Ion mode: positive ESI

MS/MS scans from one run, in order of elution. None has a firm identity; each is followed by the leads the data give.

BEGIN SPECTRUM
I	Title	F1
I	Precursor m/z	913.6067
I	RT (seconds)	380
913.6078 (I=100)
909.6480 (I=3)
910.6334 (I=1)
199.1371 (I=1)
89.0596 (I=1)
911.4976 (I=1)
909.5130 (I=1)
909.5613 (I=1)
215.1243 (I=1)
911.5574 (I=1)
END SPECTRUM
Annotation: Small ions: 89.0596 C4H9O2+. Commonly read as 89.0596 (polyethylene glycol unit), though other structures fit.

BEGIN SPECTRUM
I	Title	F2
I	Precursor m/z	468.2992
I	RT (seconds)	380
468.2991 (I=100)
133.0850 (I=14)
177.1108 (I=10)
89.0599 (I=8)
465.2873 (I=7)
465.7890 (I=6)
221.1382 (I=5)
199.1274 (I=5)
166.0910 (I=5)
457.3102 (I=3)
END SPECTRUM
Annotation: Small ions: 89.0599 C4H9O2+. Commonly read as 89.0599 (polyethylene glycol unit), though other structures fit.

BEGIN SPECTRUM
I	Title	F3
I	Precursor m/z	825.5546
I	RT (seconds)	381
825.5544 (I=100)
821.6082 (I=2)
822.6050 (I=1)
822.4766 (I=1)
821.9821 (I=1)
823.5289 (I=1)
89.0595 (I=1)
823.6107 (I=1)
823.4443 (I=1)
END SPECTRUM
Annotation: Tentative composition C40H82NaO15+. This ion alone may not settle the call.

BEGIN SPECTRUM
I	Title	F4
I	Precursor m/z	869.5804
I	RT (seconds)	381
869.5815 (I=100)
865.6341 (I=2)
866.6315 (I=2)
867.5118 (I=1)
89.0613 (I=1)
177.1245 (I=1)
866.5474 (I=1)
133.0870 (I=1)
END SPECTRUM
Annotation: Tentative composition C42H86NaO16+. This ion alone may not settle the call.

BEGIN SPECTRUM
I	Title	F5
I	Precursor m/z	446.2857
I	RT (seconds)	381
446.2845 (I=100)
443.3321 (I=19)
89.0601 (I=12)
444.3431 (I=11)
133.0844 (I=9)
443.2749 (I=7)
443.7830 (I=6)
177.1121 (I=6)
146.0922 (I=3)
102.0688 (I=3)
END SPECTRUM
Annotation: Small ions: 146.0922 C5H12N3O2+, 89.0601 C4H9O2+. Commonly read as 89.0601 (polyethylene glycol unit), though other structures fit.

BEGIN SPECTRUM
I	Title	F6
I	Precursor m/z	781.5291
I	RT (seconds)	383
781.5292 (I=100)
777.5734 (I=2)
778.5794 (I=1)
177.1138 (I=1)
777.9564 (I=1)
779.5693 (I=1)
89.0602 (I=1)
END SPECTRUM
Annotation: Tentative composition C38H78NaO14+. This ion alone may not settle the call.

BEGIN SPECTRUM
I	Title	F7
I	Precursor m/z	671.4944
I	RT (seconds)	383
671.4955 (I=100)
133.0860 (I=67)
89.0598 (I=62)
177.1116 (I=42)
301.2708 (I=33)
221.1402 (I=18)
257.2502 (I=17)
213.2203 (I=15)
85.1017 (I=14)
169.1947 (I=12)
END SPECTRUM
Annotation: C34H71O12+; most likely C34H70O12 as [M+H]+. No structure assigned. This scan alone may not settle the call.
Candidates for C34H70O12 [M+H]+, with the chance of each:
- CCCCCCCCCCCCOCCOCCOCCOCCOCCOCCOCCOCCOCCOCCOCCO, p=0.31
- CCCCCCCOCCOCCOCCOCCOCCOCCOCCOCCOCCOCCOCCOCCCCC, p=0.07
- not listed, p=0.62
Assigned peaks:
- 671.4955: C34H71O12+ (precursor)
- 213.2203: C14H29O+
- 177.1116: C8H17O4+
- 169.1947: C12H25+
- 133.0860: C6H13O3+
- 89.0598: C4H9O2+
- 85.1017: C6H13+

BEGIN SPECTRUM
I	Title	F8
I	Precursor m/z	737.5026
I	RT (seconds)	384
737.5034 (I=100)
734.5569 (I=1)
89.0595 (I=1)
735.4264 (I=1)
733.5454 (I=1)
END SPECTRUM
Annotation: Tentative composition C36H74NaO13+. This scan alone may not settle the call.

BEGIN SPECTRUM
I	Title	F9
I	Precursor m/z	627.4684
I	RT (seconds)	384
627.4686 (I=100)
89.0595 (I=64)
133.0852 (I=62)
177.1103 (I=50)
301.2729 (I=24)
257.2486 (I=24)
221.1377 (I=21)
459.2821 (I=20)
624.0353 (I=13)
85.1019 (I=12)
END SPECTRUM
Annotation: Tentatively CCCCCCCCCCCCOCCOCCOCCOCCOCCOCCOCCOCCOCCOCCO or a related isomer (C32H66O11, [M+H]+). Likely class: Organooxygen compounds. This scan alone may not settle the call.
Candidates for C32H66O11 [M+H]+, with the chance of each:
- CCCCCCCCCCCCOCCOCCOCCOCCOCCOCCOCCOCCOCCOCCO, p=0.34
- not listed, p=0.66
Assigned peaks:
- 627.4686: C32H67O11+ (precursor)
- 301.2729: C18H37O3+
- 221.1377: C10H21O5+
- 133.0852: C6H13O3+
- 89.0595: C4H9O2+
- 85.1019: C6H13+

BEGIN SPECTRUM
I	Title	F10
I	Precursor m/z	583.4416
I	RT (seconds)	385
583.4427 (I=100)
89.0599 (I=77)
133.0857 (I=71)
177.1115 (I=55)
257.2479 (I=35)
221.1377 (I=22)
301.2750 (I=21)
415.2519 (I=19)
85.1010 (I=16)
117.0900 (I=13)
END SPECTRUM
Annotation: Tentatively Polidocanol, CCCCCCCCCCCCOCCOCCOCCOCCOCCOCCOCCOCCOCCO or a related isomer (C30H62O10, [M+H]+). Likely class: Organooxygen compounds.
Candidates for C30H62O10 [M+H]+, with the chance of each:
- Polidocanol, CCCCCCCCCCCCOCCOCCOCCOCCOCCOCCOCCOCCOCCO, p=0.58
- not listed, p=0.42
Assigned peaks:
- 583.4427: C30H63O10+ (precursor)
- 415.2519: C18H39O10+
- 257.2479: C16H33O2+
- 221.1377: C10H21O5+
- 177.1115: C8H17O4+
- 133.0857: C6H13O3+
- 117.0900: C6H13O2+
- 89.0599: C4H9O2+
- 85.1010: C6H13+

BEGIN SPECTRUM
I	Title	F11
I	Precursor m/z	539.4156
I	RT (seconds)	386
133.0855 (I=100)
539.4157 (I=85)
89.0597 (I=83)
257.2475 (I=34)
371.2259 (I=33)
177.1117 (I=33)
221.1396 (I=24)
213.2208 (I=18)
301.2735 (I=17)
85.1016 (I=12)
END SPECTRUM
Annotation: Tentatively Octaethylene glycol monododecyl ether, CCCCCCCCCCCCOCCOCCOCCOCCOCCOCCOCCOCCO or a related isomer (C28H58O9, [M+H]+). Likely class: Organooxygen compounds.
Candidates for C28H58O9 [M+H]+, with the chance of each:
- Octaethylene glycol monododecyl ether, CCCCCCCCCCCCOCCOCCOCCOCCOCCOCCOCCOCCO, p=0.50
- not listed, p=0.50
Assigned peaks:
- 539.4157: C28H59O9+ (precursor)
- 371.2259: C16H35O9+
- 301.2735: C18H37O3+
- 257.2475: C16H33O2+
- 213.2208: C14H29O+
- 177.1117: C8H17O4+
- 133.0855: C6H13O3+
- 89.0597: C4H9O2+
- 85.1016: C6H13+

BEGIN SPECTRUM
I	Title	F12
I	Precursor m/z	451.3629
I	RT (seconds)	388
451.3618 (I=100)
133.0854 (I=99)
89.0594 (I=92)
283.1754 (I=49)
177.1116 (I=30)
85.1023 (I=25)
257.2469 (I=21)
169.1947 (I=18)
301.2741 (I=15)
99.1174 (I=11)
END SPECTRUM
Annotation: Tentatively Hexaethylene glycol monododecyl ether, CCCCCCCCCCCCOCCOCCOCCOCCOCCOCCO or a related isomer (C24H50O7, [M+H]+). Likely class: Organooxygen compounds.
Candidates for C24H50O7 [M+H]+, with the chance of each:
- Hexaethylene glycol monododecyl ether, CCCCCCCCCCCCOCCOCCOCCOCCOCCOCCO, p=0.53
- not listed, p=0.47
Assigned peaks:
- 451.3618: C24H51O7+ (precursor)
- 301.2741: C18H37O3+
- 283.1754: C12H27O7+
- 257.2469: C16H33O2+
- 169.1947: C12H25+
- 99.1174: C7H15+

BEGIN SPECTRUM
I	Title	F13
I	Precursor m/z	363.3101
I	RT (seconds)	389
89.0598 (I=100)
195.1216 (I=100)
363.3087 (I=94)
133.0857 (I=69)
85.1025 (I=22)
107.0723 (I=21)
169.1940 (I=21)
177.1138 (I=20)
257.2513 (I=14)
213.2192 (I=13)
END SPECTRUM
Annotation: Tentatively 3,6,9,12-Tetraoxatetracosan-1-ol, CCCCCCCCCCCCOCCOCCOCCOCCO or a related isomer (C20H42O5, [M+H]+). This scan alone may not settle the call.
Candidates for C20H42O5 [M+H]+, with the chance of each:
- 3,6,9,12-Tetraoxatetracosan-1-ol, CCCCCCCCCCCCOCCOCCOCCOCCO, p=0.34
- 2-[2-[2-[2-(2-methylundecoxy)ethoxy]ethoxy]ethoxy]ethanol, CCCCCCCCCC(C)COCCOCCOCCOCCO, p=0.03
- not listed, p=0.63
Assigned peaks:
- 363.3087: C20H43O5+ (precursor)
- 195.1216: C8H19O5+
- 169.1940: C12H25+

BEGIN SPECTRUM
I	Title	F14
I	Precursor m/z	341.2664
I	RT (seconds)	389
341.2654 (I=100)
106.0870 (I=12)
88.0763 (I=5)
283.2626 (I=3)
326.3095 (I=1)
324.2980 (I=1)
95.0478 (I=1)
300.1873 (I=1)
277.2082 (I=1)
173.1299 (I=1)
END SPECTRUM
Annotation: Composition C18H38NaO4+; not identified further. This ion alone may not settle the call.

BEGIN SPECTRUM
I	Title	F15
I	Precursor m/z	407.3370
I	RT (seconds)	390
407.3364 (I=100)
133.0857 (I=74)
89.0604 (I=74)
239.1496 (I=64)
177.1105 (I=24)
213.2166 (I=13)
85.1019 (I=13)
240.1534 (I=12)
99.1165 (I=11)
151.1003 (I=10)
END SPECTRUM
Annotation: Tentatively Laureth-5, CCCCCCCCCCCCOCCOCCOCCOCCOCCO or a related isomer (C22H46O6, [M+H]+). This scan alone may not settle the call.
Candidates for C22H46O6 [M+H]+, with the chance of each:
- Laureth-5, CCCCCCCCCCCCOCCOCCOCCOCCOCCO, p=0.33
- CCCCCCCC(C)CCCOCCOCCOCCOCCOCCO, p=0.14
- CCCCCCC(C)CCCCOCCOCCOCCOCCOCCO, p=0.04
- CCCCCCCCCCC(C)OCCOCCOCCOCCOCCO, p=0.03
- not listed, p=0.46
Assigned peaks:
- 407.3364: C22H47O6+ (precursor)
- 239.1496: C10H23O6+
- 99.1165: C7H15+
- 85.1019: C6H13+
